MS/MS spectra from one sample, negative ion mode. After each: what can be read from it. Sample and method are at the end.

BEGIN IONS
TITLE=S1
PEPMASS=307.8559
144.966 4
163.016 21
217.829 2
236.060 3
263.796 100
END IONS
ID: Likely inorganic or metal-containing ion. Confidence 0.80. Observed at 5.9 min. CE 35.

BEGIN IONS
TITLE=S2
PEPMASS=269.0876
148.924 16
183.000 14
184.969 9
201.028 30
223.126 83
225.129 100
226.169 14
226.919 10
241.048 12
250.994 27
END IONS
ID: Ion formula probably C9H17O9-. This scan alone may not settle the call. Some main peaks are unassigned, so the spectrum may be mixed. The spectrum may be mixed. Observed at 5.9 min. CE 35.

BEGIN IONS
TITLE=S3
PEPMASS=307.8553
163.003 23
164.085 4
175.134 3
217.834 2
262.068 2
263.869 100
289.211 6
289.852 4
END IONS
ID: Likely inorganic or metal-containing ion. This scan alone may not settle the call. Confidence 0.78. Observed at 5.9 min. CE 35.

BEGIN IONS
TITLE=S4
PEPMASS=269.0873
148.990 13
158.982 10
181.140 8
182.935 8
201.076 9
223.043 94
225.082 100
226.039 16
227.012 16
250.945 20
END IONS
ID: Ion formula probably C9H17O9-. This ion alone may not settle the call. Some main peaks are unassigned, so the spectrum may be mixed. The spectrum may be mixed. Observed at 6.0 min. CE 35.

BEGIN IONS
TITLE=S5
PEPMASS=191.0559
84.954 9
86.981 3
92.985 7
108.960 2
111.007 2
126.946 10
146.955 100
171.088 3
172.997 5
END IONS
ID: Ion formula probably C7H11O6-. Some main peaks are unassigned, so the spectrum may be mixed. The spectrum may be mixed. Observed at 6.0 min. CE 35.

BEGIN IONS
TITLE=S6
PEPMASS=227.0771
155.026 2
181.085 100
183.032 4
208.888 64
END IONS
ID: Ion formula probably C7H15O8-. This scan alone may not settle the call. Some main peaks are unassigned, so the spectrum may be mixed. Observed at 6.0 min. CE 35.

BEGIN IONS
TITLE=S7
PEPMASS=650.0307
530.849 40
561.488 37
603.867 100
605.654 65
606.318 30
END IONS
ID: Likely inorganic or metal-containing ion. Confidence 0.65. The spectrum may be mixed. Observed at 6.0 min. CE 35.

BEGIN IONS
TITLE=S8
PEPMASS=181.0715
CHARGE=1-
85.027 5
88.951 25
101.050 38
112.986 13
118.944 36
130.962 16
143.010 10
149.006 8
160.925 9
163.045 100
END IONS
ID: The ion is C6H13O6-. This scan alone may not settle the call. Some main peaks are unassigned, so the spectrum may be mixed. Observed at 6.1 min. CE 35.

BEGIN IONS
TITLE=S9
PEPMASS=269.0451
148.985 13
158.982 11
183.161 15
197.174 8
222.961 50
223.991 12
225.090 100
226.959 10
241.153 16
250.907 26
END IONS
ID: Ion formula probably C15H9O5-. Some main peaks are unassigned, so the spectrum may be mixed. Observed at 6.1 min. CE 35.

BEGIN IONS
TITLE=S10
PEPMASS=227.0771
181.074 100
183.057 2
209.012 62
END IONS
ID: Ion formula probably C7H15O8-. Observed at 6.1 min. CE 35.

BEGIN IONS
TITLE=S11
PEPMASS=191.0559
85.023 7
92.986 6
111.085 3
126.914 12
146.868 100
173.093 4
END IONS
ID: Ion formula probably C7H11O6-. This scan alone may not settle the call. Some main peaks are unassigned, so the spectrum may be mixed. The spectrum may be mixed. Observed at 6.1 min. CE 35.

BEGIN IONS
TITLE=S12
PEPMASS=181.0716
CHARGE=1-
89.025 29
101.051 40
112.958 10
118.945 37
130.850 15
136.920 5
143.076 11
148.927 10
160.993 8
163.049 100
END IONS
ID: Ion C6H13O6-, likely [M-H]- of C6H14O6; structure open. Some main peaks are unassigned, so the spectrum may be mixed. Observed at 6.2 min. CE 35.

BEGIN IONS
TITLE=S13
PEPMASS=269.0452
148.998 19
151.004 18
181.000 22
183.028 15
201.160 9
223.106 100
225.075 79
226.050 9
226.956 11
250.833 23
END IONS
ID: The ion is C15H9O5-. This scan alone may not settle the call. Some main peaks are unassigned, so the spectrum may be mixed. Observed at 6.2 min. CE 35.

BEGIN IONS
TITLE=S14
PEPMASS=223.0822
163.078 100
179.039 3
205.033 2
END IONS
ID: Ion formula probably C8H15O7-. This scan alone may not settle the call. Some main peaks are unassigned, so the spectrum may be mixed. The spectrum may be mixed. Observed at 6.2 min. CE 35.

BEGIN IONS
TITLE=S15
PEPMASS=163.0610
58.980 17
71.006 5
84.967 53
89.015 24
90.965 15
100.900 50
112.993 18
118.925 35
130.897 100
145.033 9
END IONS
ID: Ion formula probably C6H11O5-. Some main peaks are unassigned, so the spectrum may be mixed. Observed at 6.2 min. CE 35.

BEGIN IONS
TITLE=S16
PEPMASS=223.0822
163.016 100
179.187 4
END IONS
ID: Ion formula probably C8H15O7-. This scan alone may not settle the call. Some main peaks are unassigned, so the spectrum may be mixed. Observed at 6.2 min. CE 35.

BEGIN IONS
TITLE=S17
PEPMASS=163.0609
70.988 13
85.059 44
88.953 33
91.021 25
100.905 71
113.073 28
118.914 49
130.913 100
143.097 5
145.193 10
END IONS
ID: Ion formula probably C6H11O5-. Some main peaks are unassigned, so the spectrum may be mixed. The spectrum may be mixed. Observed at 6.2 min. CE 35.

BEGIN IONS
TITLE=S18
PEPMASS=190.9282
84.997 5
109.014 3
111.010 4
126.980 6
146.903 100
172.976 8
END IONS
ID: Likely inorganic or metal-containing ion. Confidence 0.65. The spectrum may be mixed. Observed at 6.3 min. CE 35.

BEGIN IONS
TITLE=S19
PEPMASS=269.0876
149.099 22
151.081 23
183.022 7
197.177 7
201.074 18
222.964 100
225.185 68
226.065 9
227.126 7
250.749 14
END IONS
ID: Ion formula probably C9H17O9-. This ion alone may not settle the call. Some main peaks are unassigned, so the spectrum may be mixed. The spectrum may be mixed. Observed at 6.4 min. CE 35.

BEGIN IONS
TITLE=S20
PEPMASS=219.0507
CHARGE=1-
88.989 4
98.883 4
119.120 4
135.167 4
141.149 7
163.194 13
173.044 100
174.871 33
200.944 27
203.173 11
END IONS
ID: Ion formula probably C8H11O7-. Observed at 6.4 min. CE 35.

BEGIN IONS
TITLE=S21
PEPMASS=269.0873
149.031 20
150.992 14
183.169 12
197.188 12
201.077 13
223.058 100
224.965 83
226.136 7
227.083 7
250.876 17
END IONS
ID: Ion formula probably C9H17O9-. This ion alone may not settle the call. Some main peaks are unassigned, so the spectrum may be mixed. The spectrum may be mixed. Observed at 6.4 min. CE 35.

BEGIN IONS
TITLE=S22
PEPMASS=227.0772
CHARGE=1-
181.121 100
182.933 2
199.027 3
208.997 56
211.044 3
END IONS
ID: Ion formula probably C7H15O8-. This ion alone may not settle the call. Some main peaks are unassigned, so the spectrum may be mixed. Observed at 6.5 min. CE 35.

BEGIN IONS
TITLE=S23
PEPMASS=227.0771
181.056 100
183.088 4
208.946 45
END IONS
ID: Ion formula probably C7H15O8-. This ion alone may not settle the call. Some main peaks are unassigned, so the spectrum may be mixed. Observed at 6.5 min. CE 35.

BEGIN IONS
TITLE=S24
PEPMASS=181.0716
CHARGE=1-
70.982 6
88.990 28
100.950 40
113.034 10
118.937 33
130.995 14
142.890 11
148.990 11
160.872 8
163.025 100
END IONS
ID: Ion formula probably C6H13O6-. This scan alone may not settle the call. Some main peaks are unassigned, so the spectrum may be mixed. The spectrum may be mixed. Observed at 6.6 min. CE 35.

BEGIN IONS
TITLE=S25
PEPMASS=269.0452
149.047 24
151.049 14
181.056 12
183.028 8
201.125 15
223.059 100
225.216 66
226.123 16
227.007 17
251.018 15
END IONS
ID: The ion is C15H9O5-. This scan alone may not settle the call. Some main peaks are unassigned, so the spectrum may be mixed. Observed at 6.6 min. CE 35.

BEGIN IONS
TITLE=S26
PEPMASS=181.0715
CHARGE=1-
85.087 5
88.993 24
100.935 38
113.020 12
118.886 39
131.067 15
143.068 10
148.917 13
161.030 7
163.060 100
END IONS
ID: Tentatively Mannitol, OCC(O)C(O)C(O)C(O)CO or a related isomer (C6H14O6, [M-H]-). Some main peaks are unassigned, so the spectrum may be mixed. Observed at 6.7 min. CE 35.

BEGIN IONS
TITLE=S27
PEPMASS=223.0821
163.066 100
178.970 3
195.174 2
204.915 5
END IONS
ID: Ion formula probably C8H15O7-. Some main peaks are unassigned, so the spectrum may be mixed. Observed at 6.7 min. CE 35.

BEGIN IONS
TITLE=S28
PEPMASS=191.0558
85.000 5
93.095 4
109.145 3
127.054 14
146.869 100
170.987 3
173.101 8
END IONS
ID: Ion formula probably C7H11O6-. Some main peaks are unassigned, so the spectrum may be mixed. The spectrum may be mixed. Observed at 6.7 min. CE 35.

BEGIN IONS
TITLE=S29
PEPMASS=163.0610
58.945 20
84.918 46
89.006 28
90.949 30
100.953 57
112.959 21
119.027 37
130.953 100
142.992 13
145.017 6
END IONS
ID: Ion formula probably C6H11O5-. Some main peaks are unassigned, so the spectrum may be mixed. Observed at 6.7 min. CE 35.

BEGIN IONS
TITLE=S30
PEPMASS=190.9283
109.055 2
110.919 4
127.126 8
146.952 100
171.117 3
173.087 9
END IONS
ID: Likely inorganic or metal-containing ion. Confidence 0.65. The spectrum may be mixed. Observed at 6.8 min. CE 35.

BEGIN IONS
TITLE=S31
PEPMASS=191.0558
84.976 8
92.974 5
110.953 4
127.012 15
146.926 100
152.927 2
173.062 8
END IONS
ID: Ion formula probably C7H11O6-. Some main peaks are unassigned, so the spectrum may be mixed. The spectrum may be mixed. Observed at 6.9 min. CE 35.

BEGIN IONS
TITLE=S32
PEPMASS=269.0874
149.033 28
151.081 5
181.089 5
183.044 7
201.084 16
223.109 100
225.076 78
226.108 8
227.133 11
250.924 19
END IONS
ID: Ion formula probably C9H17O9-. This ion alone may not settle the call. Some main peaks are unassigned, so the spectrum may be mixed. The spectrum may be mixed. Observed at 6.9 min. CE 35.

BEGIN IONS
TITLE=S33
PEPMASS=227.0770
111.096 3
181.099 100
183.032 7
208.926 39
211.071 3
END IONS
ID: Ion formula probably C7H15O8-. This scan alone may not settle the call. Some main peaks are unassigned, so the spectrum may be mixed. Observed at 6.9 min. CE 35.

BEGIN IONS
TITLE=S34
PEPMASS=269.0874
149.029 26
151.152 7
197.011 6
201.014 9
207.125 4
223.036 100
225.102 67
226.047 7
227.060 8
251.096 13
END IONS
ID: Ion formula probably C9H17O9-. This ion alone may not settle the call. Some main peaks are unassigned, so the spectrum may be mixed. The spectrum may be mixed. Observed at 7.0 min. CE 35.

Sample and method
Listed for the study as a whole: Petroselinum crispum, blank sample
MS platform: LTQ-FT (Thermo Fisher Scientific)
Sample: cultivar: Paramount; organism: Petroselinum crispum; tissue: shoot
Project: LC-MS analysis of parsley
Repository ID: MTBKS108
